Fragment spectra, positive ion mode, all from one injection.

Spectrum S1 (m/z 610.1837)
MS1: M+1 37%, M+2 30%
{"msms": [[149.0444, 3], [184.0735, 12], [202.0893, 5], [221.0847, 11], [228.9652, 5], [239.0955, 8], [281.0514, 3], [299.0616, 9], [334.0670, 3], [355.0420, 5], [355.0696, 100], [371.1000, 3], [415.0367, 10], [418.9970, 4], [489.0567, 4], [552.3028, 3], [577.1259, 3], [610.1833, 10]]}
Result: Likely siloxane background ion. Confidence 0.95. Elutes at 5.1 min. Collision energy 23.

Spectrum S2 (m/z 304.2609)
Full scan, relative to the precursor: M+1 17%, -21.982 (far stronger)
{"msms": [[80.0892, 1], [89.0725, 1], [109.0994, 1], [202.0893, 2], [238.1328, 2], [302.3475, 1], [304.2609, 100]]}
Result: Ion formula C18H35NNaO+; adduct and structure open. Another ion of the same compound would help confirm this. Elutes at 5.2 min. Collision energy 23.

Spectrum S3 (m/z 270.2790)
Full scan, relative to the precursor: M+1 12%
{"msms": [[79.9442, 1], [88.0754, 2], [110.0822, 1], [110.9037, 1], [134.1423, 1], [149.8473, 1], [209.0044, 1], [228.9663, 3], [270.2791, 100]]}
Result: Tentative composition C17H36NO+. This scan alone may not settle the call. Elutes at 5.3 min. Collision energy 23.

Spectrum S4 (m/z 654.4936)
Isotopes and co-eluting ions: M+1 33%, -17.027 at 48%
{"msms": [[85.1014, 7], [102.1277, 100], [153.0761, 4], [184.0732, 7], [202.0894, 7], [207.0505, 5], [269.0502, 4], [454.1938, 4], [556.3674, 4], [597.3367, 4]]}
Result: Tentative composition C37H68NO8+. This scan alone may not settle the call. Confidence 0.77. Elutes at 5.4 min. Collision energy 23.
Peak formulas, by exact mass: 85.1014 C6H13+; 102.1277 C6H16N+; 153.0761 C5H13O5+; 207.0505 C7H11O7+

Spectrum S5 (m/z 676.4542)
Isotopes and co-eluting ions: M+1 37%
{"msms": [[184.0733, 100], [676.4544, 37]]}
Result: Ion formula C35H67NO9P+; adduct and structure open. This scan alone may not settle the call. Confidence 0.96. Elutes at 5.2 min. Collision energy 23.
Peak formulas, by exact mass: 184.0733 C5H15NO4P+; 676.4544 precursor

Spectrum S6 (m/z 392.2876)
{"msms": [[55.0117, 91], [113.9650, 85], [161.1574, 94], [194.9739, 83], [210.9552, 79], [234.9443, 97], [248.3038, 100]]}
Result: Tentative composition C24H39O4+. What was isolated is the M+1 isotope of that ion. The spectrum may be mixed. Elutes at 5.3 min. Collision energy 23.

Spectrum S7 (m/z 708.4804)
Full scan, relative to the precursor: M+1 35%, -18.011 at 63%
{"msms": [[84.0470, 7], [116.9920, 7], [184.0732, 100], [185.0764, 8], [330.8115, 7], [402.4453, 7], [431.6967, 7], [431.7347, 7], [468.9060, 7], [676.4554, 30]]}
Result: Tentative composition C36H71NO10P+. This scan alone may not settle the call. Confidence 0.72. Elutes at 5.3 min. Collision energy 23.
Peak formulas, by exact mass: 184.0732 C5H15NO4P+; 676.4554 C35H67NO9P+ loss of CH4O

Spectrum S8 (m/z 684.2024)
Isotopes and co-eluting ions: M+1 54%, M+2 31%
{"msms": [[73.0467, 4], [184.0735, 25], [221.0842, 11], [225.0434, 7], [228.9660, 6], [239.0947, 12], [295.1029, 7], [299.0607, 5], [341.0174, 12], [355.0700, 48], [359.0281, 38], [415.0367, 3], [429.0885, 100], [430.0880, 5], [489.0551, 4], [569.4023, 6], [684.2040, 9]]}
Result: Likely siloxane background ion. Confidence 0.95. Elutes at 5.3 min. Collision energy 23.

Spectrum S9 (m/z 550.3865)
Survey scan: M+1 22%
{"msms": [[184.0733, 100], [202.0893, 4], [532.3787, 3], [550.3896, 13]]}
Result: Likely formula C28H56NO7P ([M+H]+, ion C28H57NO7P+). Confidence 0.72. Elutes at 5.1 min. Collision energy 23.
Peak formulas, by exact mass: 184.0733 C5H15NO4P+; 550.3896 precursor

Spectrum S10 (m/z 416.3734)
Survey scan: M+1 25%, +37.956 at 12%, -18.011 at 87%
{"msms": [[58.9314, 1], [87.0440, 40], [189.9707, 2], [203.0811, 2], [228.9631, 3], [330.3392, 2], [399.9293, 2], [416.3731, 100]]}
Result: Tentative composition C24H50NO4+. Confidence 0.66. Elutes at 5.2 min. Collision energy 23.
Peak formulas, by exact mass: 87.0440 C4H7O2+; 416.3731 precursor

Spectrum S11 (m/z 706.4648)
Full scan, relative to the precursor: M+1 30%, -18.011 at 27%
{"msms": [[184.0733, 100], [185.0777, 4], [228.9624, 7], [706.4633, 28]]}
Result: Likely formula C36H68NO10P ([M+H]+, ion C36H69NO10P+). Confidence 0.72. Elutes at 5.3 min. Collision energy 23.
Peak formulas, by exact mass: 184.0733 C5H15NO4P+; 706.4633 precursor

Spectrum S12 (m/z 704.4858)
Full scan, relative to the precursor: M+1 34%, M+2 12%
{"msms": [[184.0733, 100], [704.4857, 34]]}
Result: Tentative composition C37H71NO9P+. Another ion of the same compound would help confirm this. Confidence 0.66. Elutes at 5.2 min. Collision energy 23.
Peak formulas, by exact mass: 184.0733 C5H15NO4P+; 704.4857 precursor

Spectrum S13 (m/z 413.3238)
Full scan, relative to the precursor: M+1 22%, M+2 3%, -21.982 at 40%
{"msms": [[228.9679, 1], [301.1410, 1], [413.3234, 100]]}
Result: Ion formula C22H46NaO5+; adduct and structure open. Another ion of the same compound would help confirm this. Elutes at 5.3 min. Collision energy 23.

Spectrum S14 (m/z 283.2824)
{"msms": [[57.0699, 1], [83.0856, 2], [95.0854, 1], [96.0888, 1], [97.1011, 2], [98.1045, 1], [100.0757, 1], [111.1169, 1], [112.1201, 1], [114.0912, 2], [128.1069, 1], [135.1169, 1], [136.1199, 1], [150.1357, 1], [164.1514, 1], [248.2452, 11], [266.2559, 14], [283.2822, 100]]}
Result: Ion formula C18H36NO+; adduct and structure open. What was isolated is the M+1 isotope of that ion. Elutes at 5.2 min. Collision energy 23.

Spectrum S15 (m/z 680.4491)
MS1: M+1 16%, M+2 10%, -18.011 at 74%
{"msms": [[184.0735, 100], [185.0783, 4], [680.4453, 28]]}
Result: Likely the lipid PS 28:0 (C34H66NO10P, [M+H]+). Confidence 0.82. Elutes at 5.2 min. Collision energy 23.
Peak formulas, by exact mass: 184.0735 C5H15NO4P+; 680.4453 precursor

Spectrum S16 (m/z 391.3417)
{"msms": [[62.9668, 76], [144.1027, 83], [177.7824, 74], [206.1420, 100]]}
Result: Ion formula C22H47O5+; adduct and structure open. This scan alone may not settle the call. Much of the strong signal is not assigned to this ion. The spectrum may be mixed. Elutes at 5.3 min. Collision energy 23.

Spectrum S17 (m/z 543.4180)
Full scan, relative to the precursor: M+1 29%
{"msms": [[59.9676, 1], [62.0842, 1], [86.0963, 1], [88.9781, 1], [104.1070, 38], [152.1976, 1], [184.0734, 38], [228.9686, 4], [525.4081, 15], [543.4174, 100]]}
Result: Neutral losses: H2O to 525.4081. Tentative formulas, best first: C30H59N2O4S+ (score 0.76, explains 73%). If right, neutral C30H58N2O4S, [M+H]+. Under C30H59N2O4S+: fragment formulas: 525.4081 C30H57N2O3S+, 104.1070 C5H14NO+. Elutes at 5.4 min. Collision energy 23.

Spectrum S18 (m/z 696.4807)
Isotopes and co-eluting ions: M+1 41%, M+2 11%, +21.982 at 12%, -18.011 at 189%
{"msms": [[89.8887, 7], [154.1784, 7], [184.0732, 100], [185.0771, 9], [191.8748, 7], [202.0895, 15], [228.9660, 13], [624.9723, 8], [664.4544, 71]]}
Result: Tentative composition C35H71NO10P+. Another ion of the same compound would help confirm this. Confidence 0.72. Elutes at 5.3 min. Collision energy 23.
Peak formulas, by exact mass: 184.0732 C5H15NO4P+; 664.4544 C34H67NO9P+ loss of CH4O

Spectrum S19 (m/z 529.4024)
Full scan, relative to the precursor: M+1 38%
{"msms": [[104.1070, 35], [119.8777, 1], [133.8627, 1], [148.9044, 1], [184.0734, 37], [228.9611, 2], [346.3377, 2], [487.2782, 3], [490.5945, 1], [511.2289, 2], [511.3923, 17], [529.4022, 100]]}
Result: Neutral losses: H2O to 511.3923. Tentative formulas, best first: C29H57N2O4S+ (score 0.74, explains 61%). If right, neutral C29H56N2O4S, [M+H]+. Under C29H57N2O4S+: peaks explained: 511.3923 C29H55N2O3S+, 104.1070 C5H14NO+. Elutes at 5.1 min. Collision energy 23.

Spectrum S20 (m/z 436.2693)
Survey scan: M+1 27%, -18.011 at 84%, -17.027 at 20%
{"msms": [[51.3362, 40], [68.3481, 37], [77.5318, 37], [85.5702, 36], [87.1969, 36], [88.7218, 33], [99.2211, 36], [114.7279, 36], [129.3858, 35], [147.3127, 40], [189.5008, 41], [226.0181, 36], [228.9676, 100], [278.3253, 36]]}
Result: Tentative composition C24H38NO6+. This scan alone may not settle the call. Much of the strong signal is not assigned to this ion. Elutes at 5.4 min. Collision energy 23.

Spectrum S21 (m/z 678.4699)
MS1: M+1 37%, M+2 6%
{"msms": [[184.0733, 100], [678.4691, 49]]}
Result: Tentative composition C35H69NO9P+. This scan alone may not settle the call. Confidence 0.82. Elutes at 5.4 min. Collision energy 23.
Peak formulas, by exact mass: 184.0733 C5H15NO4P+; 678.4691 precursor

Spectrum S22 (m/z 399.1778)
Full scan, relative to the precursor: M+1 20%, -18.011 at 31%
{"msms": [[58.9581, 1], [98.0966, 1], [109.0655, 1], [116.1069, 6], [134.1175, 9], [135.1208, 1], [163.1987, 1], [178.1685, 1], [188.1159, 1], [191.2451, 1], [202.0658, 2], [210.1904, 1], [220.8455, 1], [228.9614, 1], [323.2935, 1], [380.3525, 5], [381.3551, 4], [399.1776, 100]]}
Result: No confident match or formula. Elutes at 5.3 min. Collision energy 23.

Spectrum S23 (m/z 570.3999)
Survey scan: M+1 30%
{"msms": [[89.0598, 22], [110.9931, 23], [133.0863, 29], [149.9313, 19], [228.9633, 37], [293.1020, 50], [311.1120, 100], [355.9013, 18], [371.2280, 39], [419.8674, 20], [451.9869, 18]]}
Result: Unassigned. Elutes at 5.4 min. Collision energy 23.

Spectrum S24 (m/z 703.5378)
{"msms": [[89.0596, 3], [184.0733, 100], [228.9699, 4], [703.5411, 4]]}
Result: Tentatively the lipid SM 33:2;O3 (C38H75N2O7P, [M+H]+). Confidence 0.58. The spectrum may be mixed. Elutes at 5.3 min. Collision energy 23.
Peak formulas, by exact mass: 184.0733 C5H15NO4P+; 703.5411 precursor

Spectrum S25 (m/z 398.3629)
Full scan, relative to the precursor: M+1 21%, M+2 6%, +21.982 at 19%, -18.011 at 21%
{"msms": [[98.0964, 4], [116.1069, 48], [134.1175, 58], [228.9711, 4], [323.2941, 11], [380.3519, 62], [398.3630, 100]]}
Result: Tentatively the lipid FA 18:1 amide of diisopropanolamine (C24H47NO3, [M+H]+). Confidence 0.62. Elutes at 5.4 min. Collision energy 23.
Peak formulas, by exact mass: 98.0964 C6H12N+; 116.1069 C6H14NO+; 134.1175 C6H16NO2+; 323.2941 C21H39O2+ loss of C3H9NO; 380.3519 C24H46NO2+ loss of H2O; 398.3630 precursor

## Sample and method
Sample origin: Homo sapiens
Instrument: Thermo Orbitrap Exploris 240
Material: cultured fibroblast cells
Time: 48 hours post infection
Treatment: mock infection
Strain: HFF-hTERT fibroblasts
Sample: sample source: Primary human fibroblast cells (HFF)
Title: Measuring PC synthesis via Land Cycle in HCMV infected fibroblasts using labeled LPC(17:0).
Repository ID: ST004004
